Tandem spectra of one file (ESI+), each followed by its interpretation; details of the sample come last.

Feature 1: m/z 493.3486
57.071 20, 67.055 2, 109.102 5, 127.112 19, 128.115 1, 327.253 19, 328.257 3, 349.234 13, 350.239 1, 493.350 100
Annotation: Best ion formula, uncertain: C27H50NaO6+. Retention 4.6 min.
Annotated peaks: 57.071 C4H9+ | 67.055 C5H7+ | 109.102 C8H13+ | 127.112 C8H15O+ | 349.234 C19H34NaO4+ | 493.350 C27H50NaO6+ (precursor)

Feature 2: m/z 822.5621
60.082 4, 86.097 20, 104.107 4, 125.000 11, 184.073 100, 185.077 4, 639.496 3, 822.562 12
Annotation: Best ion formula, uncertain: C44H82NNaO9P+. Class: Glycerophospholipids. Another ion of the same compound would help confirm this. Retention 4.6 min.
Annotated peaks: 86.097 C5H12N+ | 822.562 C44H82NNaO9P+ (precursor)

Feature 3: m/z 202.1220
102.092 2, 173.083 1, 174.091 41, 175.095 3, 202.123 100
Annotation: Tentatively 6-ethoxy-2,4-dimethylquinoline, CCOc1ccc2nc(C)cc(C)c2c1 (C13H15NO, [M+H]+). Retention 4.7 min.
Ranked candidates for C13H15NO [M+H]+: 6-ethoxy-2,4-dimethylquinoline, CCOc1ccc2nc(C)cc(C)c2c1: 0.66 | something else: 0.34
Annotated peaks: 102.092 C5H12NO+ | 174.091 C11H12NO+ (C2H4 lost) | 202.123 C13H16NO+ (precursor)

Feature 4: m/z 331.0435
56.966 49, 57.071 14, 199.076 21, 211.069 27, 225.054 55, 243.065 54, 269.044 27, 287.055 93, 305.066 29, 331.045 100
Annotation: Losses from the precursor: CO2 to 287.055. Small ions: 57.071 C4H9+. Candidate ion formulas, none certain: C10H12N4O7P+ 0.28. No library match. Retention 4.7 min.

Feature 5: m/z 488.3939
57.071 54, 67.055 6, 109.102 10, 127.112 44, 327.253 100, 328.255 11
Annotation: Best ion formula, uncertain: C27H54NO6+. Retention 4.7 min.
Annotated peaks: 57.071 C4H9+ | 67.055 C5H7+ | 109.102 C8H13+ | 127.112 C8H15O+ | 327.253 C19H35O4+

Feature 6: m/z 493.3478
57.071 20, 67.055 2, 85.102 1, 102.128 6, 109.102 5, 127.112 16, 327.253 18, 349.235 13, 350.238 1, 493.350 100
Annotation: Best ion formula, uncertain: C27H50NaO6+. Retention 4.8 min.
Annotated peaks: 57.071 C4H9+ | 67.055 C5H7+ | 85.102 C6H13+ | 109.102 C8H13+ | 127.112 C8H15O+ | 349.235 C19H34NaO4+ | 493.350 C27H50NaO6+ (precursor)

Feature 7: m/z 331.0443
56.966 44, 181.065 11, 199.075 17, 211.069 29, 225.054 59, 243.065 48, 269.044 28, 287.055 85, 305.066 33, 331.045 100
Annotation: Losses from the precursor: CO2 to 287.055. No confident formula. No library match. Retention 4.9 min.

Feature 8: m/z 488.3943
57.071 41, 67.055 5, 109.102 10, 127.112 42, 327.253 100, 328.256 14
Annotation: Best ion formula, uncertain: C27H54NO6+. Retention 4.9 min.
Annotated peaks: 57.071 C4H9+ | 67.055 C5H7+ | 109.102 C8H13+ | 127.112 C8H15O+ | 327.253 C19H35O4+

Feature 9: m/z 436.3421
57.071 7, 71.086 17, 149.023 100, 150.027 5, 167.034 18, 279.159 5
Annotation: C26H46NO4+; most likely C26H42O4 as [M+NH4]+. No structure assigned. Retention 4.9 min.
Ranked candidates for C26H42O4 [M+NH4]+: Dinonyl phthalate, CCCCCCCCCOC(=O)c1ccccc1C(=O)OCCCCCCCCC: 0.11 | Octyl decyl phthalate, CCCCCCCCCCOC(=O)c1ccccc1C(=O)OCCCCCCCC: 0.05 | 1-O-heptyl 2-O-undecyl benzene-1,2-dicarboxylate, CCCCCCCCCCCOC(=O)c1ccccc1C(=O)OCCCCCCC: 0.04 | bis(2-ethylheptyl) benzene-1,2-dicarboxylate, CCCCCC(CC)COC(=O)c1ccccc1C(=O)OCC(CC)CCCCC: 0.03 | something else: 0.77
Annotated peaks: 57.071 C4H9+ | 71.086 C5H11+ | 149.023 C8H5O3+ | 167.034 C8H7O4+ | 279.159 C16H23O4+

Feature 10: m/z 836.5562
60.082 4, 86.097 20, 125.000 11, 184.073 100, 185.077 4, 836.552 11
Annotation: Tentatively the lipid PC 42:10 (C50H80NO8P, [M+H-H2O]+). Another ion of the same compound would help confirm this. Retention 4.9 min.
Annotated peaks: 86.097 C5H12N+ | 125.000 C2H6O4P+ | 836.552 C50H79NO7P+ (precursor)

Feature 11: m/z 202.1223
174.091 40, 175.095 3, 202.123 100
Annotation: Tentatively 6-ethoxy-2,4-dimethylquinoline, CCOc1ccc2nc(C)cc(C)c2c1 (C13H15NO, [M+H]+). Retention 5.0 min.
Ranked candidates for C13H15NO [M+H]+: 6-ethoxy-2,4-dimethylquinoline, CCOc1ccc2nc(C)cc(C)c2c1: 0.67 | something else: 0.33
Annotated peaks: 174.091 C11H12NO+ (C2H4 lost) | 202.123 C13H16NO+ (precursor)

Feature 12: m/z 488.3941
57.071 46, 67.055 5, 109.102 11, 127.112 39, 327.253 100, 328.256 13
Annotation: Best ion formula, uncertain: C27H54NO6+. Retention 5.1 min.
Annotated peaks: 57.071 C4H9+ | 67.055 C5H7+ | 109.102 C8H13+ | 127.112 C8H15O+ | 327.253 C19H35O4+

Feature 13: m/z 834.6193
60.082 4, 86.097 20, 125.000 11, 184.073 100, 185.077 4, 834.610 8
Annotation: Tentatively the lipid PC 37:1;O2 (C45H88NO10P, [M+H]+). Retention 5.1 min.
Annotated peaks: 86.097 C5H12N+ | 125.000 C2H6O4P+

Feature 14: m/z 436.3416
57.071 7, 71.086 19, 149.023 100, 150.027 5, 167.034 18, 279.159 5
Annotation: C26H46NO4+; most likely C26H42O4 as [M+NH4]+. No structure assigned. Retention 5.1 min.
Ranked candidates for C26H42O4 [M+NH4]+: Dinonyl phthalate, CCCCCCCCCOC(=O)c1ccccc1C(=O)OCCCCCCCCC: 0.11 | Octyl decyl phthalate, CCCCCCCCCCOC(=O)c1ccccc1C(=O)OCCCCCCCC: 0.05 | 1-O-heptyl 2-O-undecyl benzene-1,2-dicarboxylate, CCCCCCCCCCCOC(=O)c1ccccc1C(=O)OCCCCCCC: 0.04 | bis(2-ethylheptyl) benzene-1,2-dicarboxylate, CCCCCC(CC)COC(=O)c1ccccc1C(=O)OCC(CC)CCCCC: 0.03 | something else: 0.77
Annotated peaks: 57.071 C4H9+ | 71.086 C5H11+ | 149.023 C8H5O3+ | 167.034 C8H7O4+ | 279.159 C16H23O4+

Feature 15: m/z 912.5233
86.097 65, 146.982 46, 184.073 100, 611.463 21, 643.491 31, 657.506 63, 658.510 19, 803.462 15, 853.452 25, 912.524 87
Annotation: Losses from the precursor: C3H9N to 853.452. Small ions: 86.097 C5H12N+. No confident formula. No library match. Retention 5.1 min.

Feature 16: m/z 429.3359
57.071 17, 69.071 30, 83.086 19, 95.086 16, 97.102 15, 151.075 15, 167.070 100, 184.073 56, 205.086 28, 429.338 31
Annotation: Small ions: 97.102 C7H13+, 95.086 C7H11+, 83.086 C6H11+, 69.071 C5H9+, 57.071 C4H9+. No confident formula. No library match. Retention 5.2 min.

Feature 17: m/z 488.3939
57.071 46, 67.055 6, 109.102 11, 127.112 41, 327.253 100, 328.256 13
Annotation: Best ion formula, uncertain: C27H54NO6+. Retention 5.2 min.
Annotated peaks: 57.071 C4H9+ | 67.055 C5H7+ | 109.102 C8H13+ | 127.112 C8H15O+ | 327.253 C19H35O4+

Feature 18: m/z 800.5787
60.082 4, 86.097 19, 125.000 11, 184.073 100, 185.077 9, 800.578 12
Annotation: Best ion formula, uncertain: C44H83NO9P+. Retention 5.2 min.
Annotated peaks: 60.082 C3H10N+ | 86.097 C5H12N+ | 125.000 C2H6O4P+ | 800.578 C44H83NO9P+ (precursor)

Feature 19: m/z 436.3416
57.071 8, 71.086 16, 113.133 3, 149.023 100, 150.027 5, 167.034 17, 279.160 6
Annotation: C26H46NO4+; most likely C26H42O4 as [M+NH4]+. No structure assigned. Retention 5.3 min.
Ranked candidates for C26H42O4 [M+NH4]+: Dinonyl phthalate, CCCCCCCCCOC(=O)c1ccccc1C(=O)OCCCCCCCCC: 0.11 | Octyl decyl phthalate, CCCCCCCCCCOC(=O)c1ccccc1C(=O)OCCCCCCCC: 0.05 | 1-O-heptyl 2-O-undecyl benzene-1,2-dicarboxylate, CCCCCCCCCCCOC(=O)c1ccccc1C(=O)OCCCCCCC: 0.04 | bis(2-ethylheptyl) benzene-1,2-dicarboxylate, CCCCCC(CC)COC(=O)c1ccccc1C(=O)OCC(CC)CCCCC: 0.03 | something else: 0.77
Annotated peaks: 57.071 C4H9+ | 71.086 C5H11+ | 149.023 C8H5O3+ | 167.034 C8H7O4+ | 279.160 C16H23O4+

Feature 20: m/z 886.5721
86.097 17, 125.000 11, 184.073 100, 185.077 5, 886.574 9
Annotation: Best ion formula, uncertain: C45H86NNaO12P+. Another ion of the same compound would help confirm this. Retention 5.3 min.
Annotated peaks: 86.097 C5H12N+ | 886.574 C45H86NNaO12P+ (precursor)

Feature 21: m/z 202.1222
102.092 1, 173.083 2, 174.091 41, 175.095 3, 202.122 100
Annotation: Tentatively 6-ethoxy-2,4-dimethylquinoline, CCOc1ccc2nc(C)cc(C)c2c1 (C13H15NO, [M+H]+). Retention 5.4 min.
Ranked candidates for C13H15NO [M+H]+: 6-ethoxy-2,4-dimethylquinoline, CCOc1ccc2nc(C)cc(C)c2c1: 0.67 | something else: 0.33
Annotated peaks: 174.091 C11H12NO+ (C2H4 lost) | 202.122 C13H16NO+ (precursor)

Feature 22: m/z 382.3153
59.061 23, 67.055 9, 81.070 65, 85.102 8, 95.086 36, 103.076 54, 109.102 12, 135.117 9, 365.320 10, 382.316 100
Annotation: Small ions: 135.117 C10H15+, 109.102 C8H13+, 103.076 C5H11O2+, 95.086 C7H11+, 85.102 C6H13+, 81.070 C6H9+, 67.055 C5H7+, 59.061 C2H7N2+. No confident formula. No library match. Retention 5.4 min.

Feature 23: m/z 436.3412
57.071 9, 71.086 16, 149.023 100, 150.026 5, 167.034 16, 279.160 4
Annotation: C26H46NO4+; most likely C26H42O4 as [M+NH4]+. No structure assigned. Class: Benzene and substituted derivatives. Retention 5.4 min.
Ranked candidates for C26H42O4 [M+NH4]+: Dinonyl phthalate, CCCCCCCCCOC(=O)c1ccccc1C(=O)OCCCCCCCCC: 0.11 | Octyl decyl phthalate, CCCCCCCCCCOC(=O)c1ccccc1C(=O)OCCCCCCCC: 0.05 | 1-O-heptyl 2-O-undecyl benzene-1,2-dicarboxylate, CCCCCCCCCCCOC(=O)c1ccccc1C(=O)OCCCCCCC: 0.04 | bis(2-ethylheptyl) benzene-1,2-dicarboxylate, CCCCCC(CC)COC(=O)c1ccccc1C(=O)OCC(CC)CCCCC: 0.03 | something else: 0.77
Annotated peaks: 57.071 C4H9+ | 71.086 C5H11+ | 149.023 C8H5O3+ | 167.034 C8H7O4+

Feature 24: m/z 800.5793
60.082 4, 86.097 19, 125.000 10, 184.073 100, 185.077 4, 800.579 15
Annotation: Best ion formula, uncertain: C44H83NO9P+. Retention 5.4 min.
Annotated peaks: 86.097 C5H12N+ | 125.000 C2H6O4P+ | 800.579 C44H83NO9P+ (precursor)

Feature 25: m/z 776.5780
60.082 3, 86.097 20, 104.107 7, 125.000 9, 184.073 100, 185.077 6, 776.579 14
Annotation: C42H83NO9P+; most likely C42H82NO9P as [M+H]+. No structure assigned. Retention 5.5 min.
Annotated peaks: 86.097 C5H12N+ | 104.107 C5H14NO+ | 125.000 C2H6O4P+ | 776.579 C42H83NO9P+ (precursor)

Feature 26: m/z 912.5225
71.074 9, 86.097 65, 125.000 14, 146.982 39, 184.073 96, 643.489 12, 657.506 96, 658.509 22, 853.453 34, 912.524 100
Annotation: Losses from the precursor: C3H9N to 853.453. Small ions: 86.097 C5H12N+. No confident formula. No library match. Retention 5.5 min.

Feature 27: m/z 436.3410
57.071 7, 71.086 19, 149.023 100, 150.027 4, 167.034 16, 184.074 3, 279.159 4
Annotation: C26H46NO4+; most likely C26H42O4 as [M+NH4]+. No structure assigned. Retention 5.6 min.
Ranked candidates for C26H42O4 [M+NH4]+: Dinonyl phthalate, CCCCCCCCCOC(=O)c1ccccc1C(=O)OCCCCCCCCC: 0.11 | Octyl decyl phthalate, CCCCCCCCCCOC(=O)c1ccccc1C(=O)OCCCCCCCC: 0.05 | 1-O-heptyl 2-O-undecyl benzene-1,2-dicarboxylate, CCCCCCCCCCCOC(=O)c1ccccc1C(=O)OCCCCCCC: 0.04 | bis(2-ethylheptyl) benzene-1,2-dicarboxylate, CCCCCC(CC)COC(=O)c1ccccc1C(=O)OCC(CC)CCCCC: 0.03 | something else: 0.77
Annotated peaks: 57.071 C4H9+ | 71.086 C5H11+ | 149.023 C8H5O3+ | 167.034 C8H7O4+ | 279.159 C16H23O4+

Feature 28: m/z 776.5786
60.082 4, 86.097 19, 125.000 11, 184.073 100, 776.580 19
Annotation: C42H83NO9P+; most likely C42H82NO9P as [M+H]+. No structure assigned. Retention 5.6 min.
Annotated peaks: 86.097 C5H12N+ | 125.000 C2H6O4P+ | 776.580 C42H83NO9P+ (precursor)

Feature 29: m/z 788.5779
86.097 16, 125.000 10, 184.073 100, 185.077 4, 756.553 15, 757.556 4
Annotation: Best ion formula, uncertain: C43H83NO9P+. Retention 5.6 min.
Annotated peaks: 86.097 C5H12N+ | 125.000 C2H6O4P+ | 756.553 C42H79NO8P+ (CH4O lost)

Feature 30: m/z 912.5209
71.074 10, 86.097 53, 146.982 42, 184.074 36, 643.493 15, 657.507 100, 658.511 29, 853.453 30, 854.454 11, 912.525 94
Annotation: Losses from the precursor: C3H9N to 853.453. Small ions: 86.097 C5H12N+. No confident formula. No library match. Retention 5.6 min.

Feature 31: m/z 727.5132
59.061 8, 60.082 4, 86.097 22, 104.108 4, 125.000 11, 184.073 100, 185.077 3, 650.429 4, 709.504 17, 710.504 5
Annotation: Losses from the precursor: H2O to 709.504. Small ions: 86.097 C5H12N+, 59.061 C2H7N2+. No confident formula. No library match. Retention 5.6 min.

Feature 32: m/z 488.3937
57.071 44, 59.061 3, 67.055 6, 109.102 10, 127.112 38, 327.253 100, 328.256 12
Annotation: Best ion formula, uncertain: C27H54NO6+. Retention 5.7 min.
Annotated peaks: 57.071 C4H9+ | 67.055 C5H7+ | 109.102 C8H13+ | 127.112 C8H15O+ | 327.253 C19H35O4+

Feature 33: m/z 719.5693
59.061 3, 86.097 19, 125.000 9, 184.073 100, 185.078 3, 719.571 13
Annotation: C39H80N2O7P+; most likely C39H79N2O7P as [M+H]+. No structure assigned. Retention 5.8 min.
Annotated peaks: 86.097 C5H12N+ | 125.000 C2H6O4P+ | 719.571 C39H80N2O7P+ (precursor)

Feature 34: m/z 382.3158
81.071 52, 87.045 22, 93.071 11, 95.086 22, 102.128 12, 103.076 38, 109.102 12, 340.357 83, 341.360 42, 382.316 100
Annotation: Small ions: 109.102 C8H13+, 103.076 C5H11O2+, 102.128 C6H16N+, 95.086 C7H11+, 93.071 C7H9+, 87.045 C4H7O2+, 81.071 C6H9+. No confident formula. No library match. Retention 5.8 min.

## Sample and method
Organism: Homo sapiens
Material: plasma
Extract: chloroform/methanol (2:1)
Dataset: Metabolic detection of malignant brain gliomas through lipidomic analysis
